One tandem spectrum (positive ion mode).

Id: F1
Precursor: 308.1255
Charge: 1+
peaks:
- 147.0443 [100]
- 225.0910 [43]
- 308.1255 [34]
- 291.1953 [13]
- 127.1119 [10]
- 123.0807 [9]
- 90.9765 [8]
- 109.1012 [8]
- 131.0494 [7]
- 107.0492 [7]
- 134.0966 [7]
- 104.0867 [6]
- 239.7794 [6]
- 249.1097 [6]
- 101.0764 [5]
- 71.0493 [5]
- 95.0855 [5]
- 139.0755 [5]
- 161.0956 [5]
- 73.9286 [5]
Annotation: [M+Na]+ of C17H19NO3, probably Piperine, O=C(C=CC=Cc1ccc2c(c1)OCO2)N1CCCCC1. Another ion of the same compound would help confirm this. Confidence 0.70. RT = 277 s.
Annotated peaks: m/z 71.0493 C4H7O+; m/z 95.0855 C7H11+; m/z 107.0492 C7H7O+; m/z 109.1012 C8H13+; m/z 123.0807 C8H11O+; m/z 127.1119 C8H15O+; m/z 131.0494 C9H7O+; m/z 134.0966 C9H12N+; m/z 139.0755 C8H11O2+; m/z 147.0443 C9H7O2+ from *C=Cc1ccc2c(c1)OCO2; m/z 161.0956 C11H13O+; m/z 225.0910 C15H13O2+ (C2H6NNaO lost); m/z 308.1255 C17H19NNaO3+ precursor

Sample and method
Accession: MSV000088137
